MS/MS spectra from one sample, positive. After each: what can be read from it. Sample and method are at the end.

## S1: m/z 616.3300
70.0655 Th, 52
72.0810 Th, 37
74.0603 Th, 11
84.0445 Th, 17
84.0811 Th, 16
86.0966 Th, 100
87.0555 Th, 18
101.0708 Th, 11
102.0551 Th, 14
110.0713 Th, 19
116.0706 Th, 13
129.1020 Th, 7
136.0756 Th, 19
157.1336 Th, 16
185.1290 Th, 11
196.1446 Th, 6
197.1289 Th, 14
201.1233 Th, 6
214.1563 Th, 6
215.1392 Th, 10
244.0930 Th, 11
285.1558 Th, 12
Ion C26H46N7O10+, likely [M+H]+ of C26H45N7O10; structure open. A better scan would help confirm this. Retention 128 s.
Assigned peaks: m/z 70.0655 C4H8N+ | m/z 72.0810 C4H10N+ | m/z 74.0603 C3H8NO+ | m/z 84.0445 C4H6NO+ | m/z 84.0811 C5H10N+ | m/z 86.0966 C5H12N+ | m/z 87.0555 C3H7N2O+ | m/z 101.0708 C4H9N2O+ | m/z 102.0551 C4H8NO2+ | m/z 110.0713 C5H8N3+ | m/z 116.0706 C5H10NO2+ | m/z 129.1020 C6H13N2O+ | m/z 136.0756 C8H10NO+ | m/z 157.1336 C8H17N2O+ | m/z 185.1290 C9H17N2O2+ | m/z 196.1446 C10H18N3O+ | m/z 197.1289 C10H17N2O2+ | m/z 201.1233 C9H17N2O3+ | m/z 215.1392 C10H19N2O3+

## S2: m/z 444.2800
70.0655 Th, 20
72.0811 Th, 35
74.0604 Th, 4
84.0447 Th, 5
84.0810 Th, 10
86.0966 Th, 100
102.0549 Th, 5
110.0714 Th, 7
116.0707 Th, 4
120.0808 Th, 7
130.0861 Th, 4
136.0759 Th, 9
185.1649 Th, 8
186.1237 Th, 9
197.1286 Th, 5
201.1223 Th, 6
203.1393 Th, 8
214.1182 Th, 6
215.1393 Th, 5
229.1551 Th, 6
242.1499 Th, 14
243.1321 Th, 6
Best ion formula, uncertain: C20H38N5O6+. Retention 131 s.
Assigned peaks: m/z 70.0655 C4H8N+ | m/z 72.0811 C4H10N+ | m/z 84.0447 C4H6NO+ | m/z 84.0810 C5H10N+ | m/z 86.0966 C5H12N+ | m/z 102.0549 C4H8NO2+ | m/z 110.0714 C5H8N3+ | m/z 116.0707 C5H10NO2+ | m/z 120.0808 C8H10N+ | m/z 130.0861 C6H12NO2+ | m/z 136.0759 C8H10NO+ | m/z 185.1649 C10H21N2O+ | m/z 186.1237 C8H16N3O2+ | m/z 197.1286 C10H17N2O2+ | m/z 203.1393 C9H19N2O3+ | m/z 214.1182 C9H16N3O3+ | m/z 215.1393 C10H19N2O3+ | m/z 229.1551 C11H21N2O3+ | m/z 242.1499 C11H20N3O3+

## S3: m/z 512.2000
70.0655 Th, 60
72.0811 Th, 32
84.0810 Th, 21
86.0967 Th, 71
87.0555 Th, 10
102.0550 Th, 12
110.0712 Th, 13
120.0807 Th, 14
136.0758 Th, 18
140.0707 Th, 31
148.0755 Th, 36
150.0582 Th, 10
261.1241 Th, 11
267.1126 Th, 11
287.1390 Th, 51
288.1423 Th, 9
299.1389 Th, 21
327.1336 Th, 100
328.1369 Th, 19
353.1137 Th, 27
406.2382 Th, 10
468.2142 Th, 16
Best ion formula, uncertain: C26H30N3O8+. A better scan would help confirm this. Retention 131 s.
Assigned peaks: m/z 70.0655 C4H8N+ | m/z 72.0811 C4H10N+ | m/z 84.0810 C5H10N+ | m/z 86.0967 C5H12N+ | m/z 87.0555 C3H7N2O+ | m/z 102.0550 C4H8NO2+ | m/z 110.0712 C5H8N3+ | m/z 120.0807 C8H10N+ | m/z 136.0758 C8H10NO+ | m/z 140.0707 C7H10NO2+ | m/z 148.0755 C9H10NO+ | m/z 261.1241 C14H17N2O3+ | m/z 267.1126 C16H15N2O2+ | m/z 287.1390 C16H19N2O3+ | m/z 299.1389 C17H19N2O3+ | m/z 327.1336 C18H19N2O4+ (C8H11NO4 lost) | m/z 353.1137 C19H17N2O5+ (C7H13NO3 lost) | m/z 468.2142 C25H30N3O6+ (CO2 lost)

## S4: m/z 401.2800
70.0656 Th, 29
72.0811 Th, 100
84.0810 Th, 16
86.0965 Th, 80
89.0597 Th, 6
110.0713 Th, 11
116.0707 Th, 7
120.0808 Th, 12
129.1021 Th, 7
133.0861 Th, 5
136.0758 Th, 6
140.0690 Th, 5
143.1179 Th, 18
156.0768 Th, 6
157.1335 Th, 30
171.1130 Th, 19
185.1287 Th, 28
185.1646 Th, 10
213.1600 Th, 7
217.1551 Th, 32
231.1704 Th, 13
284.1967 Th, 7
Small ions: 120.0808 C8H10N+, 116.0707 C5H10NO2+, 89.0597 C4H9O2+, 86.0965 C5H12N+, 84.0810 C5H10N+, 72.0811 C4H10N+, 70.0656 C4H8N+. Often a marker: 86.0965 (leucine or isoleucine immonium), 84.0810 (lysine or pipecolate immonium), 70.0656 (proline immonium); isomers are possible. Ranked ion formulas (unconfirmed): C24H37N2O3+ (90% of fragment height). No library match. Retention 132 s.

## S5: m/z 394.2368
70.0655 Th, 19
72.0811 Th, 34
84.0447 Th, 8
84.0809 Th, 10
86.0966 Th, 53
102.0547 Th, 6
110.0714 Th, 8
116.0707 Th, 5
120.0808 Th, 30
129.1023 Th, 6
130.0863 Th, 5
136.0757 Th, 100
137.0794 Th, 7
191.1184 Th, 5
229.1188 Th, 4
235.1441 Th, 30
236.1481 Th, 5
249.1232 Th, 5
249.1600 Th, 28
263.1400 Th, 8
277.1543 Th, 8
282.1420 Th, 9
Ion C20H32N3O5+, likely [M+H]+ of C20H31N3O5; structure open. Retention 135 s.
Assigned peaks: m/z 70.0655 C4H8N+ | m/z 72.0811 C4H10N+ | m/z 84.0447 C4H6NO+ | m/z 84.0809 C5H10N+ | m/z 86.0966 C5H12N+ | m/z 102.0547 C4H8NO2+ | m/z 110.0714 C5H8N3+ | m/z 116.0707 C5H10NO2+ | m/z 120.0808 C8H10N+ | m/z 129.1023 C6H13N2O+ | m/z 130.0863 C6H12NO2+ | m/z 136.0757 C8H10NO+ | m/z 191.1184 C11H15N2O+ | m/z 229.1188 C10H17N2O4+ (C10H15NO lost) | m/z 235.1441 C13H19N2O2+ (C7H13NO3 lost) | m/z 249.1232 C13H17N2O3+ (C7H15NO2 lost) | m/z 249.1600 C14H21N2O2+ (C6H11NO3 lost) | m/z 263.1400 C14H19N2O3+ (C6H13NO2 lost) | m/z 277.1543 C15H21N2O3+ (C5H11NO2 lost)

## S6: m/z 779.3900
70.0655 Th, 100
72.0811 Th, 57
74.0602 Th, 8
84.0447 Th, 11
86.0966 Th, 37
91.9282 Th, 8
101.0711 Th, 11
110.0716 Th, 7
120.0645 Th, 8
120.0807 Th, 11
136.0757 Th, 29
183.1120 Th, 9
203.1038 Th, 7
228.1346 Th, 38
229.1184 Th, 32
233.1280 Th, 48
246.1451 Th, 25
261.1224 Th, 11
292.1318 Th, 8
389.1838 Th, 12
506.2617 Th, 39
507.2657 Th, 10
Small ions: 120.0807 C8H10N+, 120.0645 C4H10NO3+, 101.0711 C4H9N2O+, 86.0966 C5H12N+, 84.0447 C4H6NO+, 74.0602 C3H8NO+, 72.0811 C4H10N+, 70.0655 C4H8N+. Often a marker: 86.0966 (leucine or isoleucine immonium), 70.0655 (proline immonium); isomers are possible. Formula: undetermined. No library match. Retention 135 s.

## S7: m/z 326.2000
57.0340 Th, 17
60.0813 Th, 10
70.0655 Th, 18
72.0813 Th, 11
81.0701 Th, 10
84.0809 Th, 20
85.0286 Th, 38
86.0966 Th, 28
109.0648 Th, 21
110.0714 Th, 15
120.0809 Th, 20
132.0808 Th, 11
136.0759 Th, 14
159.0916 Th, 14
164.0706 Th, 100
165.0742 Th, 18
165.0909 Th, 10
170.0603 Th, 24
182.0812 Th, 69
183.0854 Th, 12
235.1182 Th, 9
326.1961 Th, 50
Small ions: 132.0808 C9H10N+, 120.0809 C8H10N+, 86.0966 C5H12N+, 85.0286 C4H5O2+, 84.0809 C5H10N+, 81.0701 C6H9+, 72.0813 C4H10N+, 70.0655 C4H8N+, 60.0813 C3H10N+, 57.0340 C3H5O+. Often a marker: 120.0809 (phenylalanine immonium), 86.0966 (leucine or isoleucine immonium), 85.0286 (the acylcarnitine marker); isomers are possible. Formula: undetermined. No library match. Retention 140 s.

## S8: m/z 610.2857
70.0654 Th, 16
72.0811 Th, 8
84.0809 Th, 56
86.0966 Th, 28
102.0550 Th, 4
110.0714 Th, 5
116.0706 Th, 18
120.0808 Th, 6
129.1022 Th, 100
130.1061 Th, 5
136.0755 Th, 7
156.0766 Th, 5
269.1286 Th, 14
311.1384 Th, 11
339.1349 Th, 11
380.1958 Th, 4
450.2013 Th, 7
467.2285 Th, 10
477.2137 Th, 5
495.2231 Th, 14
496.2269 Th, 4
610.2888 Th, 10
Ion C31H40N5O8+, likely [M+H]+ of C31H39N5O8; structure open. Likely class: Carboxylic acids and derivatives. A better scan would help confirm this. Retention 141 s.
Assigned peaks: m/z 70.0654 C4H8N+ | m/z 72.0811 C4H10N+ | m/z 84.0809 C5H10N+ | m/z 86.0966 C5H12N+ | m/z 102.0550 C4H8NO2+ | m/z 110.0714 C5H8N3+ | m/z 116.0706 C5H10NO2+ | m/z 120.0808 C8H10N+ | m/z 129.1022 C6H13N2O+ | m/z 136.0755 C8H10NO+ | m/z 156.0766 C6H10N3O2+ | m/z 269.1286 C16H17N2O2+ | m/z 311.1384 C18H19N2O3+ | m/z 339.1349 C19H19N2O4+ | m/z 467.2285 C25H31N4O5+ (C6H9NO3 lost) | m/z 477.2137 C26H29N4O5+ (C5H11NO3 lost) | m/z 495.2231 C26H31N4O6+ (C5H9NO2 lost) | m/z 610.2888 C31H40N5O8+ (precursor)

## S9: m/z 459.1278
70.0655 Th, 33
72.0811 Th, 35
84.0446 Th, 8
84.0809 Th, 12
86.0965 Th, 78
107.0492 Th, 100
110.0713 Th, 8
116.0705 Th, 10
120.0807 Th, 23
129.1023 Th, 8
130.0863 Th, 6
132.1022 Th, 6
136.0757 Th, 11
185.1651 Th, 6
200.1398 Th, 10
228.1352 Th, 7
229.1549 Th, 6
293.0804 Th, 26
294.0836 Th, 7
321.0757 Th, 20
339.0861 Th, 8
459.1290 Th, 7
Small ions: 120.0807 C8H10N+, 116.0705 C5H10NO2+, 86.0965 C5H12N+, 84.0809 C5H10N+, 84.0446 C4H6NO+, 72.0811 C4H10N+, 70.0655 C4H8N+. Often a marker: 120.0807 (phenylalanine immonium), 86.0965 (leucine or isoleucine immonium), 70.0655 (proline immonium); isomers are possible. Ranked ion formulas (unconfirmed): C17H24N4O9P+ (100% of fragment height). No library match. Retention 142 s.

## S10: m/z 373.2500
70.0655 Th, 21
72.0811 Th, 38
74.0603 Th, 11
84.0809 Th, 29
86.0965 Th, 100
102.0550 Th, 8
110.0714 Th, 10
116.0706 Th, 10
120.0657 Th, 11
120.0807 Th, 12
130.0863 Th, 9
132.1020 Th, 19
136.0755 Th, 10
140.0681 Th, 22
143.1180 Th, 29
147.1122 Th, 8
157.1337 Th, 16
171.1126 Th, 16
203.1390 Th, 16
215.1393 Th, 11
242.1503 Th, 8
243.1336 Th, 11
Small ions: 147.1122 C6H15N2O2+, 120.0807 C8H10N+, 120.0657 C4H10NO3+, 116.0706 C5H10NO2+, 102.0550 C4H8NO2+, 86.0965 C5H12N+, 84.0809 C5H10N+, 74.0603 C3H8NO+, 72.0811 C4H10N+, 70.0655 C4H8N+. Often a marker: 86.0965 (leucine or isoleucine immonium), 84.0809 (lysine or pipecolate immonium), 70.0655 (proline immonium); isomers are possible. Ranked ion formulas (unconfirmed): C22H33N2O3+ (87% of fragment height). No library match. Retention 144 s.

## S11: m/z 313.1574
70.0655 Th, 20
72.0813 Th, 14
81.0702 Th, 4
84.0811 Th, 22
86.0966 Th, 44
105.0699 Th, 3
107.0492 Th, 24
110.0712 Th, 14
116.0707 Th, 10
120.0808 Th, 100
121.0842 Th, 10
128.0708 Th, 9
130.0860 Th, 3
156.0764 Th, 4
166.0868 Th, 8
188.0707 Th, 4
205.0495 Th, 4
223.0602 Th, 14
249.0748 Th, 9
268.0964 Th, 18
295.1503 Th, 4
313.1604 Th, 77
Small ions: 120.0808 C8H10N+, 116.0707 C5H10NO2+, 86.0966 C5H12N+, 84.0811 C5H10N+, 72.0813 C4H10N+, 70.0655 C4H8N+. Often a marker: 120.0808 (phenylalanine immonium), 86.0966 (leucine or isoleucine immonium), 84.0811 (lysine or pipecolate immonium); isomers are possible. Formula: undetermined. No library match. Retention 146 s.

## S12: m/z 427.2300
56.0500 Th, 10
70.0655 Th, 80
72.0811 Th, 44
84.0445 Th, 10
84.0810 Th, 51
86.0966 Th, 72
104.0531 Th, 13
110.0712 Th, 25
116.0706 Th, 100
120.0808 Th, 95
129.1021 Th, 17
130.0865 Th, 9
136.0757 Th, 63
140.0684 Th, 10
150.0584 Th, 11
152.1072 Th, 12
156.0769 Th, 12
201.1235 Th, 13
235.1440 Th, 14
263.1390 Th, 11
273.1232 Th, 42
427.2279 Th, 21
Small ions: 120.0808 C8H10N+, 116.0706 C5H10NO2+, 86.0966 C5H12N+, 84.0810 C5H10N+, 84.0445 C4H6NO+, 72.0811 C4H10N+, 70.0655 C4H8N+, 56.0500 C3H6N+. Often a marker: 120.0808 (phenylalanine immonium), 86.0966 (leucine or isoleucine immonium), 84.0810 (lysine or pipecolate immonium); isomers are possible. Formula: undetermined. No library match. Retention 147 s.

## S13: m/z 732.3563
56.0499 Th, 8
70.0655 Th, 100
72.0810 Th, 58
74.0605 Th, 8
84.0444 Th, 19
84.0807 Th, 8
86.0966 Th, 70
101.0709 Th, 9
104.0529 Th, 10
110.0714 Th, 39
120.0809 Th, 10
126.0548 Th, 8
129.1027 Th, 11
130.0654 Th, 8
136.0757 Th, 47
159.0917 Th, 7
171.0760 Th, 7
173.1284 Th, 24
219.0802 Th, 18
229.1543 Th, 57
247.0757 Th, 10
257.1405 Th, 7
Small ions: 159.0917 C10H11N2+, 130.0654 C9H8N+, 120.0809 C8H10N+, 101.0709 C4H9N2O+, 86.0966 C5H12N+, 84.0807 C5H10N+, 84.0444 C4H6NO+, 74.0605 C3H8NO+, 72.0810 C4H10N+, 70.0655 C4H8N+, 56.0499 C3H6N+. Often a marker: 86.0966 (leucine or isoleucine immonium), 84.0444 (glutamate or glutamine fragment), 70.0655 (proline immonium); isomers are possible. Formula: undetermined. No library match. Retention 149 s.

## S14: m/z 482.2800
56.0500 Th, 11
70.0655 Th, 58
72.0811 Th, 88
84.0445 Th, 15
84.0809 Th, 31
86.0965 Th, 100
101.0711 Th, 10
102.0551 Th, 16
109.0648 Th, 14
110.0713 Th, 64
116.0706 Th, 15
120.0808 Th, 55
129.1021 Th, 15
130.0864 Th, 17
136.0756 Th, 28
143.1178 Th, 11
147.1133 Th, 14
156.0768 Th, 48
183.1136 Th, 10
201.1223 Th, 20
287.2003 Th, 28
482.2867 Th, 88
Small ions: 120.0808 C8H10N+, 116.0706 C5H10NO2+, 102.0551 C4H8NO2+, 101.0711 C4H9N2O+, 86.0965 C5H12N+, 84.0809 C5H10N+, 84.0445 C4H6NO+, 72.0811 C4H10N+, 70.0655 C4H8N+, 56.0500 C3H6N+. Often a marker: 120.0808 (phenylalanine immonium), 86.0965 (leucine or isoleucine immonium), 84.0809 (lysine or pipecolate immonium); isomers are possible. Ranked ion formulas (unconfirmed): C31H36N3O2+ (96% of fragment height). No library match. Retention 153 s.

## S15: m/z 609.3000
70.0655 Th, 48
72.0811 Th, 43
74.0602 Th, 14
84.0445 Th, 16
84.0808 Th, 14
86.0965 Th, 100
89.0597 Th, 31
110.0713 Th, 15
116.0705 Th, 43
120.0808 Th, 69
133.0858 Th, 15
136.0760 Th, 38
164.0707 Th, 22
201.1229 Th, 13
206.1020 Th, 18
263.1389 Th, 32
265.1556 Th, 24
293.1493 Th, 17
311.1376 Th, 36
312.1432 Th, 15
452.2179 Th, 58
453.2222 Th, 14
Small ions: 120.0808 C8H10N+, 116.0705 C5H10NO2+, 89.0597 C4H9O2+, 86.0965 C5H12N+, 84.0808 C5H10N+, 84.0445 C4H6NO+, 74.0602 C3H8NO+, 72.0811 C4H10N+, 70.0655 C4H8N+. Often a marker: 120.0808 (phenylalanine immonium), 89.0597 (polyethylene glycol unit), 86.0965 (leucine or isoleucine immonium); isomers are possible. Formula: undetermined. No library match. Retention 153 s.

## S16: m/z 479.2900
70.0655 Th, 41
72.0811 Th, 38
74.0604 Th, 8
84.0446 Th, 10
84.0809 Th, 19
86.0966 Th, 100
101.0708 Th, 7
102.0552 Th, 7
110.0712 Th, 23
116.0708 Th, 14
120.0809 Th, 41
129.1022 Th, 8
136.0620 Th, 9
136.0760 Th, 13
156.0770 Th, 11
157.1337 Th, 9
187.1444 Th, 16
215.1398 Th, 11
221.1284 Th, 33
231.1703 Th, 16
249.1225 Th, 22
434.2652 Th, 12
Small ions: 120.0809 C8H10N+, 116.0708 C5H10NO2+, 102.0552 C4H8NO2+, 101.0708 C4H9N2O+, 86.0966 C5H12N+, 84.0809 C5H10N+, 84.0446 C4H6NO+, 74.0604 C3H8NO+, 72.0811 C4H10N+, 70.0655 C4H8N+. Often a marker: 120.0809 (phenylalanine immonium), 86.0966 (leucine or isoleucine immonium), 84.0809 (lysine or pipecolate immonium); isomers are possible. Formula: undetermined. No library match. Retention 162 s.

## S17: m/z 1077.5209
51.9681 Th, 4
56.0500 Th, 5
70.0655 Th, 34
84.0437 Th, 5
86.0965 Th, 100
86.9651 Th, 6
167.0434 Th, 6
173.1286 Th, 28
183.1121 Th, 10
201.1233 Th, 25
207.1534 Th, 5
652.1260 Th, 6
Small ions: 86.0965 C5H12N+, 70.0655 C4H8N+, 56.0500 C3H6N+. Often a marker: 86.0965 (leucine or isoleucine immonium), 70.0655 (proline immonium); isomers are possible. Formula: undetermined. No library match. Retention 163 s.

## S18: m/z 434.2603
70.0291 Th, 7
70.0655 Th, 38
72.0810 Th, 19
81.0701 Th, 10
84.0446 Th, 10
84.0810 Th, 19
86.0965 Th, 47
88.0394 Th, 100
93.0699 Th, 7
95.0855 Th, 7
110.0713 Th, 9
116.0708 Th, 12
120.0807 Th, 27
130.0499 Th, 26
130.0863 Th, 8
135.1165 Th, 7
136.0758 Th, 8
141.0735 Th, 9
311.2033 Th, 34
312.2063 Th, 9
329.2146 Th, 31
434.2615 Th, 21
Small ions: 135.1165 C10H15+, 130.0499 C5H8NO3+, 120.0807 C8H10N+, 116.0708 C5H10NO2+, 95.0855 C7H11+, 93.0699 C7H9+, 88.0394 C3H6NO2+, 86.0965 C5H12N+, 84.0810 C5H10N+, 84.0446 C4H6NO+, 81.0701 C6H9+, 72.0810 C4H10N+, 70.0655 C4H8N+, 70.0291 C3H4NO+. Often a marker: 120.0807 (phenylalanine immonium), 86.0965 (leucine or isoleucine immonium), 84.0810 (lysine or pipecolate immonium); isomers are possible. Formula: undetermined. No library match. Retention 165 s.

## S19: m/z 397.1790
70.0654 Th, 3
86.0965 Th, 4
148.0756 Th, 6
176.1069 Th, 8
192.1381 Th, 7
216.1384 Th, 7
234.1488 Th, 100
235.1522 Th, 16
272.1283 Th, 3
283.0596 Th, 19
Best ion formula, uncertain: C19H29N2O5S+. Likely class: Carboxylic acids and derivatives. Retention 166 s.
Assigned peaks: m/z 86.0965 C5H12N+ | m/z 148.0756 C9H10NO+ | m/z 176.1069 C11H14NO+ | m/z 192.1381 C12H18NO+ | m/z 216.1384 C14H18NO+ (C5H11NO4S lost) | m/z 234.1488 C14H20NO2+ (C5H9NO3S lost)

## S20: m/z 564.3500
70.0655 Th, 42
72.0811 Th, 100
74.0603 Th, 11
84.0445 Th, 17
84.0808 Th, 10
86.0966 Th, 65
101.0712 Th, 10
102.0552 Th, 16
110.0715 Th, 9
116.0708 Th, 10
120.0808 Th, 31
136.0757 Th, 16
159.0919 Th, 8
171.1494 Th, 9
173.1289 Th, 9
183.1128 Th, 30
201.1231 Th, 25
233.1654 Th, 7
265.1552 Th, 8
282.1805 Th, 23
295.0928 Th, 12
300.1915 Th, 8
Small ions: 120.0808 C8H10N+, 116.0708 C5H10NO2+, 102.0552 C4H8NO2+, 101.0712 C4H9N2O+, 86.0966 C5H12N+, 84.0808 C5H10N+, 84.0445 C4H6NO+, 74.0603 C3H8NO+, 72.0811 C4H10N+, 70.0655 C4H8N+. Often a marker: 120.0808 (phenylalanine immonium), 86.0966 (leucine or isoleucine immonium), 84.0445 (glutamate or glutamine fragment); isomers are possible. Formula: undetermined. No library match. Retention 166 s.

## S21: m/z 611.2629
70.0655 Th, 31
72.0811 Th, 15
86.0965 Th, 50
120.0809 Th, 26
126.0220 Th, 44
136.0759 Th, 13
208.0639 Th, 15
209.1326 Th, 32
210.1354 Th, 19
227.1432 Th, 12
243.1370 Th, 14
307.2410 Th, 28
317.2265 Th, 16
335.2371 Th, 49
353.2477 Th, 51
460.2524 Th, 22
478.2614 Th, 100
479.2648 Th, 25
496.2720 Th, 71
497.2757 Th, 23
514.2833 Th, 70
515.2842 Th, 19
Ion C26H47N2O10S2+, likely [M+NH4]+ of C26H43NO10S2; structure open. Retention 173 s.
Assigned peaks: m/z 70.0655 C4H8N+ | m/z 72.0811 C4H10N+ | m/z 86.0965 C5H12N+ | m/z 120.0809 C8H10N+ | m/z 126.0220 C2H8NO3S+ | m/z 136.0759 C8H10NO+ | m/z 208.0639 C7H14NO4S+ | m/z 210.1354 C11H18N2O2+• | m/z 227.1432 C16H19O+ | m/z 243.1370 C16H19O2+ | m/z 514.2833 C26H44NO7S+ (H3NO3S lost)
Possible structures for C26H43NO10S2 [M+NH4]+ (probability): 11% CC(CCC(=O)NCCS(=O)(=O)O)C1CCC2C3C(=O)CC4CC(OS(=O)(=O)O)CCC4(C)C3CC(O)C12C (in silico) | 3% CC(CCC(=O)NCCS(=O)(=O)O)C1CCC2C3C(O)CC4CC(=O)CCC4(C)C3CC(OS(=O)(=O)O)C12C (in silico) | 86% other

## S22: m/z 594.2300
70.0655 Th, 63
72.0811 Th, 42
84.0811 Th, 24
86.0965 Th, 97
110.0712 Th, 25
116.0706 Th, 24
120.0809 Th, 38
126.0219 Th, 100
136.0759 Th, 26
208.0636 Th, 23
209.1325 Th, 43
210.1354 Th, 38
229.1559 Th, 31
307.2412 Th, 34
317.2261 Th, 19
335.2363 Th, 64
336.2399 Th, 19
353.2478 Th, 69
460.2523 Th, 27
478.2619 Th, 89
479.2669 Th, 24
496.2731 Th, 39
Best ion formula, uncertain: C26H42NO10S2+. What was isolated is the M+2 isotope of that ion. Retention 174 s.

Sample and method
Species: Mus musculus
Instrument: Q Exactive
Preparation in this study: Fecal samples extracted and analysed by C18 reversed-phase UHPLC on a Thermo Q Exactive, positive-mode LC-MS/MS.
Medium: regular chow diet
Strain: C57BL/6N
Time: day 2 of sleep disruption
Treatment: control (no sleep disruption)
Method: C18 RP UHPLC, Q Exactive, positive mode
Material: feces
Latitude and longitude as deposited: 42.06 N, 87.67 W
Project: ONR MouseStudy
